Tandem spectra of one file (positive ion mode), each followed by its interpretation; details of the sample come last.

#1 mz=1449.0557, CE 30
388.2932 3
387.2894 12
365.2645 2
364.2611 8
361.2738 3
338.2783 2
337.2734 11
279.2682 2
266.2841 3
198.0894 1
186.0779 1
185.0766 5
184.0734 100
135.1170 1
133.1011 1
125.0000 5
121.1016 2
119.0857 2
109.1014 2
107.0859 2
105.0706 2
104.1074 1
Ion formula probably C78H152N3O16P2+. tR 597 s.
Fragment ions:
125.0000 C2H6O4P+
337.2734 C19H35N3O2+•

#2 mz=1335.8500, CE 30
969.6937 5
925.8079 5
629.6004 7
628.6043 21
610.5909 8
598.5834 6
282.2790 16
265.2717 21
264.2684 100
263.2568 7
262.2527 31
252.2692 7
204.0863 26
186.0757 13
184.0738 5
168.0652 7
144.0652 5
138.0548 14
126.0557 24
Likely formula C68H122N2O23 ([M+H]+, ion C68H123N2O23+). tR 599 s.
Fragment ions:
126.0557 C6H8NO2+
138.0548 C7H8NO2+
144.0652 C6H10NO3+
252.2692 C17H34N+
264.2684 C18H34N+
282.2790 C18H36NO+
925.8079 C56H109O9+
969.6937 C54H97O14+

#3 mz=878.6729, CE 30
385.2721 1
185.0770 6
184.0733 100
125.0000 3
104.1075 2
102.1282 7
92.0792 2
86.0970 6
Small ions: 102.1282 C6H16N+, 86.0970 C5H12N+. tR 611 s.

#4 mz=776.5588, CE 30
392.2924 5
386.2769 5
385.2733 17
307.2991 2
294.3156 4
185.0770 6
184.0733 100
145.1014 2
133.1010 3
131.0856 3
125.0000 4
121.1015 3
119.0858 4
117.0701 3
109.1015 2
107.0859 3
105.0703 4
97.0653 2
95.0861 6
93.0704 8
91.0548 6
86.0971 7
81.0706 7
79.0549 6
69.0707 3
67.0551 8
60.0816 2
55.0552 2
Ion formula probably C45H79NO7P+. Likely class: Glycerophospholipids. tR 610 s.
Fragment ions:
67.0551 C5H7+
79.0549 C6H7+
81.0706 C6H9+
86.0971 C5H12N+
91.0548 C7H7+
93.0704 C7H9+
95.0861 C7H11+
105.0703 C8H9+
119.0858 C9H11+
184.0733 C5H15NO4P+
294.3156 C20H40N+
385.2733 C18H42O6P+
392.2924 C20H43NO4P+

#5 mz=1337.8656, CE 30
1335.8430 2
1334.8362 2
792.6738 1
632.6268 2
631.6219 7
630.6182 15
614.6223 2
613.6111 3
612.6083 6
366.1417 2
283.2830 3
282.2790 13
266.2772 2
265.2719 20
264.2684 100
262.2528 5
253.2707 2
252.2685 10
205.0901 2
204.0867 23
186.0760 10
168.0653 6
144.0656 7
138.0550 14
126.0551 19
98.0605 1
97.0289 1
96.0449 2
[M+H]+ of C68H124N2O23; a weak lead is GA1 d18:1/24:1, CCCCCCCCC=CCCCCCCCCCCCCCC(=O)NC(COC1OC(CO)C(OC2OC(CO)C(OC3OC(CO)C(O)C(OC4OC(CO)C(O)C(O)C4O)C3NC(C)=O)C(O)C2O)C(O)C1O)C(O)C=CCCCCCCCCCCCCC or something close to it. Likely class: Sphingolipids. tR 611 s.
Chance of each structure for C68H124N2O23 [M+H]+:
11% Gb4Cer d18:1/24:1, CCCCCCCCC=CCCCCCCCCCCCCCC(=O)NC(COC1OC(CO)C(OC2OC(CO)C(OC3OC(CO)C(O)C(OC4OC(CO)C(O)C(O)C4NC(C)=O)C3O)C(O)C2O)C(O)C1O)C(O)C=CCCCCCCCCCCCCC
3% GA1 d18:1/24:1, CCCCCCCCC=CCCCCCCCCCCCCCC(=O)NC(COC1OC(CO)C(OC2OC(CO)C(OC3OC(CO)C(O)C(OC4OC(CO)C(O)C(O)C4O)C3NC(C)=O)C(O)C2O)C(O)C1O)C(O)C=CCCCCCCCCCCCCC
86% something else
Fragment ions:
126.0551 C6H8NO2+
138.0550 C7H8NO2+
144.0656 C6H10NO3+
168.0653 C8H10NO3+
186.0760 C8H12NO4+
204.0867 C8H14NO5+
252.2685 C17H34N+
262.2528 C18H32N+
264.2684 C18H34N+
282.2790 C18H36NO+

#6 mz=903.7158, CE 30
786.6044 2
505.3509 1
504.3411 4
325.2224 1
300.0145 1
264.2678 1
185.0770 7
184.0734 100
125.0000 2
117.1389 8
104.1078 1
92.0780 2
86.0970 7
Small ions: 117.1389 C6H17N2+, 86.0970 C5H12N+. tR 598 s.

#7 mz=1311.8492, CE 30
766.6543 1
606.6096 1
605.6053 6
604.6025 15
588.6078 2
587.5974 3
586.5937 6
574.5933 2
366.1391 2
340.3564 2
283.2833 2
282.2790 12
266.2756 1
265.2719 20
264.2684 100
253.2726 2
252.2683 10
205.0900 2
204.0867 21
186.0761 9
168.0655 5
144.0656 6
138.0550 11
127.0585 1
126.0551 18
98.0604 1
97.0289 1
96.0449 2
[M+H]+ of C66H122N2O23; a weak lead is GA1 d18:1/22:0, CCCCCCCCCCCCCC=CC(O)C(COC1OC(CO)C(OC2OC(CO)C(OC3OC(CO)C(O)C(OC4OC(CO)C(O)C(O)C4O)C3NC(C)=O)C(O)C2O)C(O)C1O)NC(=O)CCCCCCCCCCCCCCCCCCCCC or something close to it. Likely class: Sphingolipids. tR 608 s.
Fragment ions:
126.0551 C6H8NO2+
138.0550 C7H8NO2+
144.0656 C6H10NO3+
168.0655 C8H10NO3+
186.0761 C8H12NO4+
204.0867 C8H14NO5+
264.2684 C18H34N+
282.2790 C18H36NO+

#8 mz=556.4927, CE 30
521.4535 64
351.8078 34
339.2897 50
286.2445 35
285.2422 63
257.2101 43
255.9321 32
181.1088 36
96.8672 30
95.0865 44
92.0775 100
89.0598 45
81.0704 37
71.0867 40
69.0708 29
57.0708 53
The ion is C33H66NO5+. tR 604 s.

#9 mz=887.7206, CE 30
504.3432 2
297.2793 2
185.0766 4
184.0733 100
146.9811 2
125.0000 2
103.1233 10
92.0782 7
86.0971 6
Small ions: 103.1233 C5H15N2+, 86.0971 C5H12N+. tR 598 s.

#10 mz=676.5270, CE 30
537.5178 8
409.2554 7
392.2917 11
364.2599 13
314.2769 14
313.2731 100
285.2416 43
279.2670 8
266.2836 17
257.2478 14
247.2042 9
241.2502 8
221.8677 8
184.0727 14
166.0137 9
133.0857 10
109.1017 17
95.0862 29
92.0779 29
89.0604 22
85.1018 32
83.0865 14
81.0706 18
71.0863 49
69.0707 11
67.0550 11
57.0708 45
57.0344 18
The ion is C37H75NO7P+. Likely class: Glycerophospholipids. tR 611 s.
Fragment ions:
57.0344 C3H5O+
57.0708 C4H9+
67.0550 C5H7+
69.0707 C5H9+
71.0863 C5H11+
81.0706 C6H9+
83.0865 C6H11+
85.1018 C6H13+
95.0862 C7H11+
109.1017 C8H13+
166.0137 C7H4NO4+
257.2478 C16H33O2+

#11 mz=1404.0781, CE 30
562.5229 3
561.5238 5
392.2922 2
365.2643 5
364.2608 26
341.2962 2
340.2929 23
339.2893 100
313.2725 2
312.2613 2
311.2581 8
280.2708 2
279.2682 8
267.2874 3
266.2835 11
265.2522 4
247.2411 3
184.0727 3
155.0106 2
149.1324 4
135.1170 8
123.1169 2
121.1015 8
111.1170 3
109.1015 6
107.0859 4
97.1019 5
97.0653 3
Likely the lipid PE O-34:2 (C39H76NO7P, [2M+H]+). This ion alone may not settle the call. tR 612 s.
Fragment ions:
97.1019 C7H13+
109.1015 C8H13+
121.1015 C9H13+
135.1170 C10H15+
279.2682 C19H35O+
311.2581 C19H35O3+
339.2893 C21H39O3+
364.2608 C22H36O4+•

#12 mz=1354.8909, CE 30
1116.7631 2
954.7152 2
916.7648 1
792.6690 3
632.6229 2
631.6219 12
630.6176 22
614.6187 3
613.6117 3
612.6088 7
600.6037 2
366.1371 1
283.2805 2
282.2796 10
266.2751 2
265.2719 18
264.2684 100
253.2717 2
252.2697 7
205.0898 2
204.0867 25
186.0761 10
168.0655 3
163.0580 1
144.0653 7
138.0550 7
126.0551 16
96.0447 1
[M+NH4]+ of C68H124N2O23; a weak lead is GA1 d18:1/24:1, CCCCCCCCC=CCCCCCCCCCCCCCC(=O)NC(COC1OC(CO)C(OC2OC(CO)C(OC3OC(CO)C(O)C(OC4OC(CO)C(O)C(O)C4O)C3NC(C)=O)C(O)C2O)C(O)C1O)C(O)C=CCCCCCCCCCCCCC or something close to it. tR 610 s.
Fragment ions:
126.0551 C6H8NO2+
138.0550 C7H8NO2+
144.0653 C6H10NO3+
186.0761 C8H12NO4+
204.0867 C8H14NO5+
252.2697 C17H34N+
264.2684 C18H34N+
282.2796 C18H36NO+

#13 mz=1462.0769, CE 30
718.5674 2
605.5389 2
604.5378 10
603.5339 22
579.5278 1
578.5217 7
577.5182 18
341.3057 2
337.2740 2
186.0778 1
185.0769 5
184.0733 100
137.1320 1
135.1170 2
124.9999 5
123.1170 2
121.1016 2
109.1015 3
Likely the lipid PE 34:0 (C39H78NO8P, [2M+Na]+). This ion alone may not settle the call. tR 605 s.

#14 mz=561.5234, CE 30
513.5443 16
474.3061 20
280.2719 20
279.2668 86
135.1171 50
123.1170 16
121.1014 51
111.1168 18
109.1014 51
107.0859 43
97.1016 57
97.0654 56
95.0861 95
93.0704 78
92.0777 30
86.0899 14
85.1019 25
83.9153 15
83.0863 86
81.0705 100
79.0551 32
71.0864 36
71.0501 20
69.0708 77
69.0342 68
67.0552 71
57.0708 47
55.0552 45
Ion formula probably C37H69O3+. tR 612 s.
Fragment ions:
55.0552 C4H7+
57.0708 C4H9+
67.0552 C5H7+
69.0342 C4H5O+
69.0708 C5H9+
71.0501 C4H7O+
71.0864 C5H11+
79.0551 C6H7+
81.0705 C6H9+
83.0863 C6H11+
85.1019 C6H13+
93.0704 C7H9+
95.0861 C7H11+
97.0654 C6H9O+
97.1016 C7H13+
107.0859 C8H11+
109.1014 C8H13+
111.1168 C8H15+
121.1014 C9H13+
123.1170 C9H15+
135.1171 C10H15+

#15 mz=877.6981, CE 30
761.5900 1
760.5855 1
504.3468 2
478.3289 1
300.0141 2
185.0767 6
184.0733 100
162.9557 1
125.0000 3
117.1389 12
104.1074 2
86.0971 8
Small ions: 117.1389 C6H17N2+, 86.0971 C5H12N+. tR 595 s.

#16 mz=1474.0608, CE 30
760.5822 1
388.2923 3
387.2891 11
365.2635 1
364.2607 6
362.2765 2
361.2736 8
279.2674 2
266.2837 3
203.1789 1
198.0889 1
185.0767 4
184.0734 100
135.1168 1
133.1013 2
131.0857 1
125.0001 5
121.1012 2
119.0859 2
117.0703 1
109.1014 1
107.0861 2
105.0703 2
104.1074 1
Likely the lipid PE O-36:4 (C41H76NO7P, [2M+Na]+). This ion alone may not settle the call. tR 597 s.
Fragment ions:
387.2891 C23H40NaO3+

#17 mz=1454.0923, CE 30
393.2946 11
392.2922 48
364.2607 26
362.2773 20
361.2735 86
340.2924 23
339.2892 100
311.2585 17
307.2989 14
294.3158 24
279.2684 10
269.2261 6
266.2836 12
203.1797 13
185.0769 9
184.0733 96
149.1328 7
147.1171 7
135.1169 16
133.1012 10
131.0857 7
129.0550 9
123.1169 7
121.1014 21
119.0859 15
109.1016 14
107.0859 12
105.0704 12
Ion formula probably C80H156N2NaO14P2+. tR 614 s.
Fragment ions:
105.0704 C8H9+
107.0859 C8H11+
109.1016 C8H13+
119.0859 C9H11+
121.1014 C9H13+
123.1169 C9H15+
131.0857 C10H11+
133.1012 C10H13+
135.1169 C10H15+
147.1171 C11H15+
149.1328 C11H17+
203.1797 C15H23+
279.2684 C19H35O+
294.3158 C20H40N+
307.2989 C19H40NaO+

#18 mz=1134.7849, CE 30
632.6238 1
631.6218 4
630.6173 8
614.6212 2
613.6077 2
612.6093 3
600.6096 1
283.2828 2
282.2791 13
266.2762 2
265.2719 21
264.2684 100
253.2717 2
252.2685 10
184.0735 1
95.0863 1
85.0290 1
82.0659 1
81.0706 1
Likely formula C60H111NO18 ([M+H]+, ion C60H112NO18+). Likely class: Sphingolipids. tR 615 s.
Chance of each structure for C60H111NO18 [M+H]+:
30% CCCCCCCCC=CCCCCCCCCCCCCCC(=O)NC(COC1OC(CO)C(OC2OC(CO)C(OC3OC(CO)C(O)C(O)C3O)C(O)C2O)C(O)C1O)C(O)C=CCCCCCCCCCCCCC
12% iGb3Cer d18:1/24:1, CCCCCCCCC=CCCCCCCCCCCCCCC(=O)NC(COC1OC(CO)C(OC2OC(CO)C(O)C(OC3OC(CO)C(O)C(O)C3O)C2O)C(O)C1O)C(O)C=CCCCCCCCCCCCCC
58% something else
Fragment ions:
252.2685 C17H34N+
264.2684 C18H34N+
282.2791 C18H36NO+

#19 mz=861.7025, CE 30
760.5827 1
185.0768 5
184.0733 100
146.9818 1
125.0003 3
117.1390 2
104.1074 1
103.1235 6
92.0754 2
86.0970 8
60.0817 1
Likely formula C48H94NO8P ([M+NH4]+, ion C48H98N2O8P+). tR 596 s.
Fragment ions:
86.0970 C5H12N+
103.1235 C5H15N2+
184.0733 C5H15NO4P+

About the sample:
Source: Homo sapiens
Acquired on: Thermo Q Exactive Orbitrap
Material: cultured cells
Genotype: IFITM3 overexpression
Strain: THP1
Sample metadata: chromatography: Reversed phase; ACQUITY UPLC HSS T3 (150 x 2.1mm,1.8um); group: THP1 Oe-IFITM3
Dataset: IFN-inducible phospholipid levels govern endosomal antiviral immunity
